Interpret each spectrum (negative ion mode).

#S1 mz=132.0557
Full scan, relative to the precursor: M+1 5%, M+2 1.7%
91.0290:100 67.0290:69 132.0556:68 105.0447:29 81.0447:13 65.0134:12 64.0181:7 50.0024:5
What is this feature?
Tentative composition C7H6N3-. This spectrum alone may not be enough to confirm it. Eluted at 13.4 min. CE 35.
Fragment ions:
- 50.0024: C3N- (C4H6N2 lost)
- 64.0181: C4H2N- (C3H4N2 lost)
- 65.0134: C3HN2- (C4H5N lost)
- 67.0290: C3H3N2- (C4H3N lost)
- 91.0290: C5H3N2- (C2H3N lost)
- 105.0447: C6H5N2- (HCN lost)
- 132.0556: C7H6N3- (precursor)

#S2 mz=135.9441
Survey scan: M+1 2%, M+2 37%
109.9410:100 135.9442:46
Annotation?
Likely inorganic or metal-containing ion. Eluted at 1.7 min. CE 35.

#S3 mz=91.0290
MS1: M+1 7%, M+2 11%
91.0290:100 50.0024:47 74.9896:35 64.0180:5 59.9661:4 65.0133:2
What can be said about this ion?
Ion C5H3N2-, likely [M-H]- of C5H4N2; structure open. This scan alone may not settle the call. Eluted at 4.5 min. CE 35.
Possible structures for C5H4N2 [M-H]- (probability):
- Pyrrole-2-carbonitrile, N#Cc1ccc[nH]1: 31%
- 1H-pyrrole-3-carbonitrile, N#Cc1cc[nH]c1: 5%
- pent-2-enedinitrile, N#CC=CCC#N: 3%
- not listed: 61%
Fragment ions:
- 50.0024: C3N- (C2H3N lost)
- 64.0180: C4H2N- (HCN lost)
- 65.0133: C3HN2- (C2H2 lost)
- 91.0290: C5H3N2- (precursor)

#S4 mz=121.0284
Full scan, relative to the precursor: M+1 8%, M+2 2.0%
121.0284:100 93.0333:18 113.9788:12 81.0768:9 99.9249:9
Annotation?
Tentative composition C7H5O2-. Eluted at 11.5 min. CE 35.

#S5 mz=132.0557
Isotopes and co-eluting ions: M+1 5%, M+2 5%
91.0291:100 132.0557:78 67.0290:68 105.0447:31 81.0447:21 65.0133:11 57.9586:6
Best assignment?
Ion C7H6N3-, likely [M-H]- of C7H7N3; structure open. This scan alone may not settle the call. Eluted at 4.4 min. CE 35.
Possible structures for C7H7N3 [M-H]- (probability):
- imidazo[1,2-a]pyridin-5-amine, Nc1cccc2nccn12: 8%
- 1-(1H-pyrrol-2-yl)imidazole, c1c[nH]c(-n2ccnc2)c1: 8%
- 1-(1H-pyrrol-3-yl)imidazole, c1cn(-c2cc[nH]c2)cn1: 3%
- not listed: 81%
Fragment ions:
- 65.0133: C3HN2- (C4H5N lost)
- 67.0290: C3H3N2- (C4H3N lost)
- 91.0291: C5H3N2- (C2H3N lost)
- 105.0447: C6H5N2- (HCN lost)
- 132.0557: C7H6N3- (precursor)

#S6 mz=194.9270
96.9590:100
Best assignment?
Likely inorganic or metal-containing ion. Eluted at 1.8 min. CE 35.

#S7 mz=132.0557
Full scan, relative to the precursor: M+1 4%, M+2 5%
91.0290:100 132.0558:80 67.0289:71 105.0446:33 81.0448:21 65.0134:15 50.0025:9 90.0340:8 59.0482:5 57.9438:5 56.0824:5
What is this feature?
Tentative composition C7H6N3-. This spectrum alone may not be enough to confirm it. Eluted at 1.5 min. CE 35.
Fragment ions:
- 50.0025: C3N- (C4H6N2 lost)
- 65.0134: C3HN2- (C4H5N lost)
- 67.0289: C3H3N2- (C4H3N lost)
- 90.0340: C6H4N- (CH2N2 lost)
- 91.0290: C5H3N2- (C2H3N lost)
- 105.0446: C6H5N2- (HCN lost)
- 132.0558: C7H6N3- (precursor)

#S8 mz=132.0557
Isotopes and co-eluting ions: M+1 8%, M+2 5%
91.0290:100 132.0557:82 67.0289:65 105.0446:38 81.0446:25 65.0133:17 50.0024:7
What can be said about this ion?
Tentative composition C7H6N3-. This spectrum alone may not be enough to confirm it. Eluted at 3.3 min. CE 35.
Fragment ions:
- 50.0024: C3N- (C4H6N2 lost)
- 65.0133: C3HN2- (C4H5N lost)
- 67.0289: C3H3N2- (C4H3N lost)
- 91.0290: C5H3N2- (C2H3N lost)
- 105.0446: C6H5N2- (HCN lost)
- 132.0557: C7H6N3- (precursor)

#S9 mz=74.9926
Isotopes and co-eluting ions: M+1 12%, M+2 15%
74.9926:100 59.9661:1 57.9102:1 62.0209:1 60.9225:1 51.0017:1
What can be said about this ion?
Likely inorganic or metal-containing ion. Eluted at 12.6 min. CE 35.

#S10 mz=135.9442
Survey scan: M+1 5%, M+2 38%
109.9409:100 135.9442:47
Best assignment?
Likely inorganic or metal-containing ion. Eluted at 0.7 min. CE 35.

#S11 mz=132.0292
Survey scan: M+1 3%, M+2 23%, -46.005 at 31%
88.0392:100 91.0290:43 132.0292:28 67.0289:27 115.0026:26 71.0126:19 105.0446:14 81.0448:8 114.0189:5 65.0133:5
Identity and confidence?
Composition C4H6NO4-; not identified further. Class: Carboxylic acids and derivatives. This scan alone may not settle the call. Eluted at 12.2 min. CE 35.
Fragment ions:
- 71.0126: C3H3O2- (CH3NO2 lost)
- 88.0392: C3H6NO2- (CO2 lost)
- 114.0189: C4H4NO3- (H2O lost)
- 115.0026: C4H3O4- (NH3 lost)
- 132.0292: C4H6NO4- (precursor)

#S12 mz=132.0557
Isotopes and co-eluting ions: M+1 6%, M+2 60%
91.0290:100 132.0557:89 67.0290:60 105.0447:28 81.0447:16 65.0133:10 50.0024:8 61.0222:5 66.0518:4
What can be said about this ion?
Tentative composition C7H6N3-. This spectrum alone may not be enough to confirm it. Eluted at 5.5 min. CE 35.
Fragment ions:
- 50.0024: C3N- (C4H6N2 lost)
- 65.0133: C3HN2- (C4H5N lost)
- 67.0290: C3H3N2- (C4H3N lost)
- 91.0290: C5H3N2- (C2H3N lost)
- 105.0447: C6H5N2- (HCN lost)
- 132.0557: C7H6N3- (precursor)

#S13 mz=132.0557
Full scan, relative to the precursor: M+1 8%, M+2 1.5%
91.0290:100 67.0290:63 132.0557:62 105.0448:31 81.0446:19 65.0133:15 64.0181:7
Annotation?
Tentative composition C7H6N3-. This spectrum alone may not be enough to confirm it. Eluted at 13.7 min. CE 35.
Fragment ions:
- 64.0181: C4H2N- (C3H4N2 lost)
- 65.0133: C3HN2- (C4H5N lost)
- 67.0290: C3H3N2- (C4H3N lost)
- 91.0290: C5H3N2- (C2H3N lost)
- 105.0448: C6H5N2- (HCN lost)
- 132.0557: C7H6N3- (precursor)

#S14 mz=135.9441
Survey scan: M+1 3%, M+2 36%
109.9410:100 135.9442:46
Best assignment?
Likely inorganic or metal-containing ion. Eluted at 6.2 min. CE 35.

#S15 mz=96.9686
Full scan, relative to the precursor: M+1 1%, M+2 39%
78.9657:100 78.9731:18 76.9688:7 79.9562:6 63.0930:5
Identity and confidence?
Likely inorganic or metal-containing ion. Eluted at 13.9 min. CE 35.

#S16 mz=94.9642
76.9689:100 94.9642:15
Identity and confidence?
Likely inorganic or metal-containing ion. The spectrum may be mixed. Eluted at 0.1 min. CE 35.

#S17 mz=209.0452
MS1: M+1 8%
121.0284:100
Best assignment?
Tentatively 4-[(2-hydroxyethoxy)carbonyl]benzoic acid, O=C(O)c1ccc(C(=O)OCCO)cc1 (C10H10O5, [M-H]-). Eluted at 2.2 min. CE 35.
Possible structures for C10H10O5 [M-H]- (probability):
- 4-[(2-hydroxyethoxy)carbonyl]benzoic acid, O=C(O)c1ccc(C(=O)OCCO)cc1: 51%
- not listed: 49%
Fragment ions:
- 121.0284: C7H5O2- (C3H4O3 lost)

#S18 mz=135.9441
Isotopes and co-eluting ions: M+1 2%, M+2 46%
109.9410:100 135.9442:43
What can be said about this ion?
Likely inorganic or metal-containing ion. Eluted at 1.0 min. CE 35.

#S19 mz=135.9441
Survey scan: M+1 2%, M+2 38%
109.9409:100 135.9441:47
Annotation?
Likely inorganic or metal-containing ion. Eluted at 7.9 min. CE 35.

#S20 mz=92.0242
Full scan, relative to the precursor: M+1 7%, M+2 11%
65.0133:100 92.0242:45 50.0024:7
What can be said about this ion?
Ion C4H2N3-, likely [M-H]- of C4H3N3; structure open. This scan alone may not settle the call. Eluted at 5.3 min. CE 35.
Fragment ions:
- 50.0024: C3N- (CH2N2 lost)
- 65.0133: C3HN2- (HCN lost)
- 92.0242: C4H2N3- (precursor)

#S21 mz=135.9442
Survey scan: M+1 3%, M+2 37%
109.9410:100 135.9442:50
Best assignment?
Likely inorganic or metal-containing ion. Eluted at 8.3 min. CE 35.

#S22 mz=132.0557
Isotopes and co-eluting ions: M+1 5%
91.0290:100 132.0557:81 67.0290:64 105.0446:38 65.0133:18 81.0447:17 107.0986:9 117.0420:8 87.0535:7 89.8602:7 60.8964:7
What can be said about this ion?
Tentative composition C7H6N3-. This spectrum alone may not be enough to confirm it. Eluted at 5.2 min. CE 35.
Fragment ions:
- 65.0133: C3HN2- (C4H5N lost)
- 67.0290: C3H3N2- (C4H3N lost)
- 91.0290: C5H3N2- (C2H3N lost)
- 105.0446: C6H5N2- (HCN lost)
- 132.0557: C7H6N3- (precursor)

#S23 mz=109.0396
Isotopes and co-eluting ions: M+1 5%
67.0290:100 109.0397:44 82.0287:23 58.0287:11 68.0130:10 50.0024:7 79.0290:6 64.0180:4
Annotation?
Tentative composition C5H5N2O-. This spectrum alone may not be enough to confirm it. Eluted at 13.7 min. CE 35.
Fragment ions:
- 50.0024: C3N- (C2H5NO lost)
- 64.0180: C4H2N- (CH3NO lost)
- 67.0290: C3H3N2- (C2H2O lost)
- 68.0130: C3H2NO- (C2H3N lost)
- 79.0290: C4H3N2- (CH2O lost)
- 82.0287: C4H4NO- (HCN lost)
- 109.0397: C5H5N2O- (precursor)

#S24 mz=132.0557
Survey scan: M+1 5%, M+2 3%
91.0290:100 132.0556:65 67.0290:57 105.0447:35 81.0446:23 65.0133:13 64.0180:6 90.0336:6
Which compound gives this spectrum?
Tentative composition C7H6N3-. This spectrum alone may not be enough to confirm it. Eluted at 7.1 min. CE 35.
Fragment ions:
- 64.0180: C4H2N- (C3H4N2 lost)
- 65.0133: C3HN2- (C4H5N lost)
- 67.0290: C3H3N2- (C4H3N lost)
- 90.0336: C6H4N- (CH2N2 lost)
- 91.0290: C5H3N2- (C2H3N lost)
- 105.0447: C6H5N2- (HCN lost)
- 132.0556: C7H6N3- (precursor)

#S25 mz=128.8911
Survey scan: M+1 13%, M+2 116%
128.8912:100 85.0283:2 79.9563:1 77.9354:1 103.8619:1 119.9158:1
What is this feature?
Likely inorganic or metal-containing ion. Eluted at 10.8 min. CE 35.

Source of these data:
Instrument: Q Exactive
Run type: pooled QC
Method: data-dependent acquisition, negative mode, collision energy 35
This injection: material: Marine particulate matter; chromatography: HILIC; SeQuant ZIC- pHILIC (150 x 2.1mm,5um)
Data set: Homarine catabolism: Isotope-tracing metabolomics experiments for cruise TN397
